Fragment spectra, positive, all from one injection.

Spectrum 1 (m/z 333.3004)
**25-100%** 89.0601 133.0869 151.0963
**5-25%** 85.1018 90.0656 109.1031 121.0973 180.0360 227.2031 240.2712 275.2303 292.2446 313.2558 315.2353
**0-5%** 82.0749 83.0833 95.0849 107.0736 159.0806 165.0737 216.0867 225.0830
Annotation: C19H41O4+; most likely C19H40O4 as [M+H]+. No structure assigned. Class: Organooxygen compounds. A better scan would help confirm this. Confidence 0.87. Retention time: 5.8 min.
Peaks: 85.1018 C6H13+ | 95.0849 C7H11+ | 151.0963 C6H15O4+
Candidates for C19H40O4 [M+H]+, with the chance of each: 2-[2-(2-tridecoxyethoxy)ethoxy]ethanol, CCCCCCCCCCCCCOCCOCCOCCO, p=0.35 | 2-[2-(2-tridecan-6-yloxyethoxy)ethoxy]ethanol, CCCCCCCC(CCCCC)OCCOCCOCCO, p=0.03 | 2-[2-[2-(2-pentyloctoxy)ethoxy]ethoxy]ethanol, CCCCCCC(CCCCC)COCCOCCOCCO, p=0.03 | other, p=0.59

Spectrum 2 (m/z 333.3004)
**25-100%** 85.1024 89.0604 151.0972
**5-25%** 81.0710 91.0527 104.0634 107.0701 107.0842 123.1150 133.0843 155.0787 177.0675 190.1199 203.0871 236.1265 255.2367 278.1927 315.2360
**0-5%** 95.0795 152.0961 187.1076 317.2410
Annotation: C19H41O4+; most likely C19H40O4 as [M+H]+. No structure assigned. Class: Organooxygen compounds. A better scan would help confirm this. Confidence 0.87. Retention time: 5.8 min.
Peaks: 107.0701 C4H11O3+ | 151.0972 C6H15O4+
Candidates for C19H40O4 [M+H]+, with the chance of each: 2-[2-(2-tridecoxyethoxy)ethoxy]ethanol, CCCCCCCCCCCCCOCCOCCOCCO, p=0.35 | 2-[2-(2-tridecan-6-yloxyethoxy)ethoxy]ethanol, CCCCCCCC(CCCCC)OCCOCCOCCO, p=0.03 | 2-[2-[2-(2-pentyloctoxy)ethoxy]ethoxy]ethanol, CCCCCCC(CCCCC)COCCOCCOCCO, p=0.03 | other, p=0.59

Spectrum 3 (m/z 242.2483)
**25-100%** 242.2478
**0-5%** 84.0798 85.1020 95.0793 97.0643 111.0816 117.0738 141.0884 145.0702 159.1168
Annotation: Tentative composition C15H32NO+. Confidence 0.73. Retention time: 5.8 min.
Peaks: 85.1020 C6H13+ | 97.0643 C6H9O+ | 111.0816 C7H11O+ | 242.2478 C15H32NO+ precursor

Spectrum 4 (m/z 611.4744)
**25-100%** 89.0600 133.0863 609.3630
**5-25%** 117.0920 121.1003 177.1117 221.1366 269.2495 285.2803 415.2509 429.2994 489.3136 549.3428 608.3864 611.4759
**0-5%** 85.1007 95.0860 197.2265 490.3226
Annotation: The ion is C32H67O10+. A better scan would help confirm this. Retention time: 5.9 min.

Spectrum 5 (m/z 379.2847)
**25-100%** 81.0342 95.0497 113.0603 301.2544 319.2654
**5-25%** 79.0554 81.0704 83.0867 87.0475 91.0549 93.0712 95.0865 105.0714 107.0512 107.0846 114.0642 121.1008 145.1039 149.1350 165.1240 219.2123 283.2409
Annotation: C23H39O4+; most likely C23H38O4 as [M+H]+. No structure assigned. Retention time: 6.0 min.

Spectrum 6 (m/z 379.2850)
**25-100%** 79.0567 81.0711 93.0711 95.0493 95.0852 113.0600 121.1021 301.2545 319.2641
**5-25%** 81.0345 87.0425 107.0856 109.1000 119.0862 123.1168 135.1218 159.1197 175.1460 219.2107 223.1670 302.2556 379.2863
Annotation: C23H39O4+; most likely C23H38O4 as [M+H]+. No structure assigned. Confidence 0.84. Retention time: 6.0 min.
Peaks: 81.0345 C5H5O+ | 95.0493 C6H7O+ | 95.0852 C7H11+ | 107.0856 C8H11+ | 113.0600 C6H9O2+ | 119.0862 C9H11+ | 121.1021 C9H13+ | 123.1168 C9H15+ | 219.2107 C16H27+ | 319.2641 C21H35O2+ (loss of C2H4O2) | 379.2863 C23H39O4+ precursor
Candidates for C23H38O4 [M+H]+, with the chance of each: Persenone A, CCCCCC=CCC=CCCCCCC=CC(=O)CC(O)COC(C)=O, p=0.51 | other, p=0.49

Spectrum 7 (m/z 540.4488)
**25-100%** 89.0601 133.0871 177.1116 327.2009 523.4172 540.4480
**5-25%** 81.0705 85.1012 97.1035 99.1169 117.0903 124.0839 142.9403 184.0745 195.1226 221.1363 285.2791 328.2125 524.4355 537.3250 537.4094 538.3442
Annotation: Tentative composition C28H62NO8+. This ion alone may not settle the call. Confidence 0.76. Retention time: 6.0 min.
Peaks: 81.0705 C6H9+ | 85.1012 C6H13+ | 99.1169 C7H15+ | 117.0903 C6H13O2+ | 195.1226 C8H19O5+ | 285.2791 C18H37O2+ | 540.4480 C28H62NO8+ precursor

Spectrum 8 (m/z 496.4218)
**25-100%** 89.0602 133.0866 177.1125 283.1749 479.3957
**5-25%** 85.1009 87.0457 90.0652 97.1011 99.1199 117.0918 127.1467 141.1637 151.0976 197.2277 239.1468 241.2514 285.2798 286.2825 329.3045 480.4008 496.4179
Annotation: [M+NH4]+ of C26H54O7; a weak lead is 3,6,9,12,15,18-Hexaoxadotriacontan-1-ol, CCCCCCCCCCCCCCOCCOCCOCCOCCOCCOCCO or something close to it. Class: Organooxygen compounds. Confidence 0.63. Retention time: 6.0 min.
Peaks: 85.1009 C6H13+ | 97.1011 C7H13+ | 117.0918 C6H13O2+ | 141.1637 C10H21+ | 151.0976 C6H15O4+ | 197.2277 C14H29+ | 283.1749 C12H27O7+ | 479.3957 C26H55O7+ (loss of NH3) | 496.4179 C26H58NO7+ precursor
Candidates for C26H54O7 [M+NH4]+, with the chance of each: 3,6,9,12,15,18-Hexaoxadotriacontan-1-ol, CCCCCCCCCCCCCCOCCOCCOCCOCCOCCOCCO, p=0.63 | other, p=0.37

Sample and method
Organism or sample type: Homo sapiens
Acquired on: maXis
Sample metadata: material: feces (swab extract); method: RP C18 LC-MS/MS positive, maXis qTOF; extract: 90% ethanol
Dataset: AMG 500 antibiotics 09222016
Tags: Fecal, American Gut, antibiotic
Accession: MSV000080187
